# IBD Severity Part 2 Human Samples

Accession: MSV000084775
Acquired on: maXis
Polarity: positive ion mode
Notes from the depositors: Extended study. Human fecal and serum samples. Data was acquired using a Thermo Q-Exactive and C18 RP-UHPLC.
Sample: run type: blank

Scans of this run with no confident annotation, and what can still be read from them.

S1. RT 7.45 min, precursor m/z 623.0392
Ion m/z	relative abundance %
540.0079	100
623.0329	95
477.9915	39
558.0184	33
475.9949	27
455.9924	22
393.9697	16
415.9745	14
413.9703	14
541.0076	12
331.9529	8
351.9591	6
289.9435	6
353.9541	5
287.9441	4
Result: Reads as inorganic or metal-containing ion. This scan alone may not settle the call. Estimated probability 0.78.

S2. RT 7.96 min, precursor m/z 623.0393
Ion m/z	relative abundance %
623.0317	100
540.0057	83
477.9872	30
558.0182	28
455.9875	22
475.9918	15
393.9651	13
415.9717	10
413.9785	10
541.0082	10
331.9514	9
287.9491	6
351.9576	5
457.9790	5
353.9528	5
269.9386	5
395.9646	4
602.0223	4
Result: Reads as inorganic or metal-containing ion. This scan alone may not settle the call. Estimated probability 0.76.

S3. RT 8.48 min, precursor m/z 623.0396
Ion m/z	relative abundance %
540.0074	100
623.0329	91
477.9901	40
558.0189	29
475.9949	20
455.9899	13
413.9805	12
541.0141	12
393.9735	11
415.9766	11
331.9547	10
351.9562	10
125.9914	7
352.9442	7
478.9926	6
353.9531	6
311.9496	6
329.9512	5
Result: Reads as inorganic or metal-containing ion. This scan alone may not settle the call. Estimated probability 0.77.

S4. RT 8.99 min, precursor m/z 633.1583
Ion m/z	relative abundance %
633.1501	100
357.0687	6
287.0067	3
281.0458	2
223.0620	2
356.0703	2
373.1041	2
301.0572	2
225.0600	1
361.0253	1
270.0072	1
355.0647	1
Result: Reads as siloxane background ion. This scan alone may not settle the call. Estimated probability 0.93.

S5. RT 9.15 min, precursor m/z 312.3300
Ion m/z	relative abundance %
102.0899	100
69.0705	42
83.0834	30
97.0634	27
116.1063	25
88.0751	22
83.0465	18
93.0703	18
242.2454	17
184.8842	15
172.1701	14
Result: Likely formula C20H41NO ([M+H]+, ion C20H42NO+). Estimated probability 0.75.
Annotated peaks: m/z 69.0705 C5H9+ | m/z 83.0834 C6H11+ | m/z 88.0751 C4H10NO+ | m/z 93.0703 C7H9+ | m/z 97.0634 C6H9O+ | m/z 102.0899 C5H12NO+ | m/z 116.1063 C6H14NO+ | m/z 172.1701 C10H22NO+ | m/z 242.2454 C15H32NO+ (C5H10 lost)

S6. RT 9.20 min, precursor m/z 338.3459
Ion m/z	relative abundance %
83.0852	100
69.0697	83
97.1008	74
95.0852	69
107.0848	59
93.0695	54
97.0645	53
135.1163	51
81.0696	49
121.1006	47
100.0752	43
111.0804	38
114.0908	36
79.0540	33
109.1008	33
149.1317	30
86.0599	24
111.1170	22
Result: Likely the lipid FA 22:1 amide (C22H43NO, [M+H]+). Estimated probability 0.83.
Annotated peaks: m/z 69.0697 C5H9+ | m/z 79.0540 C6H7+ | m/z 81.0696 C6H9+ | m/z 83.0852 C6H11+ | m/z 86.0599 C4H8NO+ | m/z 93.0695 C7H9+ | m/z 95.0852 C7H11+ | m/z 97.0645 C6H9O+ | m/z 97.1008 C7H13+ | m/z 100.0752 C5H10NO+ | m/z 107.0848 C8H11+ | m/z 109.1008 C8H13+ | m/z 111.0804 C7H11O+ | m/z 111.1170 C8H15+ | m/z 114.0908 C6H12NO+ | m/z 121.1006 C9H13+ | m/z 135.1163 C10H15+ | m/z 149.1317 C11H17+

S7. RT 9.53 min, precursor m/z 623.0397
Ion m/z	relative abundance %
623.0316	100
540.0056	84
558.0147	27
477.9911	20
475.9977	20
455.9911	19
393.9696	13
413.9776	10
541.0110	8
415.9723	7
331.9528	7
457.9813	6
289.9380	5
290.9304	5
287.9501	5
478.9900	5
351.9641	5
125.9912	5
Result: Reads as inorganic or metal-containing ion. This scan alone may not settle the call. Estimated probability 0.77.

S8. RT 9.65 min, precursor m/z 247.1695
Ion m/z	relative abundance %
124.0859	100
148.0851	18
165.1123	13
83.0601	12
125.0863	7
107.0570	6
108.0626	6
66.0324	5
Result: Best ion formula, uncertain: C12H19N6+. Estimated probability 0.74.
Annotated peaks: m/z 66.0324 C4H4N+ | m/z 83.0601 C4H7N2+ | m/z 124.0859 C6H10N3+ | m/z 148.0851 C8H10N3+ (C4H9N3 lost) | m/z 165.1123 C8H13N4+ (C4H6N2 lost)

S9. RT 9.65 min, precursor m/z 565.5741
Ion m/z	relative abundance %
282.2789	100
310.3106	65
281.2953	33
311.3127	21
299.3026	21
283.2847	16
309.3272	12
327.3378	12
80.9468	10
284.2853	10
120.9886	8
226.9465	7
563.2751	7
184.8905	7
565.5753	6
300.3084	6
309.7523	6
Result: [M+H]+ of C36H72N2O2; probably N-[2-(hexadecanoylamino)ethyl]octadecanamide, CCCCCCCCCCCCCCCCCC(=O)NCCNC(=O)CCCCCCCCCCCCCCC or a near isomer. Estimated probability 0.72.
Annotated peaks: m/z 281.2953 C18H37N2+ | m/z 282.2789 C18H36NO+ | m/z 299.3026 C18H39N2O+ | m/z 309.3272 C20H41N2+ | m/z 310.3106 C20H40NO+ | m/z 327.3378 C20H43N2O+
Ranked candidates for C36H72N2O2 [M+H]+: N-[2-(hexadecanoylamino)ethyl]octadecanamide, CCCCCCCCCCCCCCCCCC(=O)NCCNC(=O)CCCCCCCCCCCCCCC, p=72% | not listed, p=28%

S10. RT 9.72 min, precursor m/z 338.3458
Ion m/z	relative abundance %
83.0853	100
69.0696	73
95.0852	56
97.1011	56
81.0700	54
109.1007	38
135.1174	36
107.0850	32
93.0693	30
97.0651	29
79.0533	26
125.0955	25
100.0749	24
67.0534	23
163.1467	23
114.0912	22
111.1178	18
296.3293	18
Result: Likely the lipid FA 22:1 amide (C22H43NO, [M+H]+). Estimated probability 0.83.
Annotated peaks: m/z 67.0534 C5H7+ | m/z 69.0696 C5H9+ | m/z 79.0533 C6H7+ | m/z 81.0700 C6H9+ | m/z 83.0853 C6H11+ | m/z 93.0693 C7H9+ | m/z 95.0852 C7H11+ | m/z 97.0651 C6H9O+ | m/z 97.1011 C7H13+ | m/z 100.0749 C5H10NO+ | m/z 107.0850 C8H11+ | m/z 109.1007 C8H13+ | m/z 111.1178 C8H15+ | m/z 114.0912 C6H12NO+ | m/z 125.0955 C8H13O+ | m/z 135.1174 C10H15+ | m/z 163.1467 C12H19+ | m/z 296.3293 C20H42N+ (C2H2O lost)

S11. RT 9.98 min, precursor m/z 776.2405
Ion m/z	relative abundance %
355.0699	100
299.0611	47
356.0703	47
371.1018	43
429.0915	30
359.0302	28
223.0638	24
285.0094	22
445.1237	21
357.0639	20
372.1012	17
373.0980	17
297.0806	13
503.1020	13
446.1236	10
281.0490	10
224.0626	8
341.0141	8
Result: Reads as siloxane background ion. Estimated probability 0.95.

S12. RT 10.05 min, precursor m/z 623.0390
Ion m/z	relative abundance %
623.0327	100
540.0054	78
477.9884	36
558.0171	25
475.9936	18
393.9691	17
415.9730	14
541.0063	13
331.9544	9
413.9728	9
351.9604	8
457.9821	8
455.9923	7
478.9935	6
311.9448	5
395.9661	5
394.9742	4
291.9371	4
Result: Reads as inorganic or metal-containing ion. This scan alone may not settle the call. Estimated probability 0.78.

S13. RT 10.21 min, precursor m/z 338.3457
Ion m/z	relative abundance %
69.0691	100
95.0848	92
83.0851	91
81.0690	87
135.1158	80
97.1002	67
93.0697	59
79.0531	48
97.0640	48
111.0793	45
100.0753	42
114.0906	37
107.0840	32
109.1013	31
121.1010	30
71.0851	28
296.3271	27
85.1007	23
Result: Likely the lipid FA 22:1 amide (C22H43NO, [M+H]+). Estimated probability 0.83.
Annotated peaks: m/z 69.0691 C5H9+ | m/z 71.0851 C5H11+ | m/z 79.0531 C6H7+ | m/z 81.0690 C6H9+ | m/z 83.0851 C6H11+ | m/z 85.1007 C6H13+ | m/z 93.0697 C7H9+ | m/z 95.0848 C7H11+ | m/z 97.0640 C6H9O+ | m/z 97.1002 C7H13+ | m/z 100.0753 C5H10NO+ | m/z 107.0840 C8H11+ | m/z 109.1013 C8H13+ | m/z 111.0793 C7H11O+ | m/z 114.0906 C6H12NO+ | m/z 121.1010 C9H13+ | m/z 135.1158 C10H15+ | m/z 296.3271 C20H42N+ (C2H2O lost)

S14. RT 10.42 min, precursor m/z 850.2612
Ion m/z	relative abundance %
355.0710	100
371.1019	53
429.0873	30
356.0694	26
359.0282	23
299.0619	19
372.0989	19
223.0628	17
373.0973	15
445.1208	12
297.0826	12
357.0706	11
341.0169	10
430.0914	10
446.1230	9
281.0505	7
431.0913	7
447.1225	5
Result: Reads as siloxane background ion. Estimated probability 0.95.

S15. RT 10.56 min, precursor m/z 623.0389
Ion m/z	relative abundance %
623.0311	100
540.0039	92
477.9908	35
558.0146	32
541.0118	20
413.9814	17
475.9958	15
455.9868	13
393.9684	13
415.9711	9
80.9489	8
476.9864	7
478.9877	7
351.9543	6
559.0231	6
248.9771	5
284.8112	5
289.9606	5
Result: Reads as inorganic or metal-containing ion. This scan alone may not settle the call. Estimated probability 0.78.
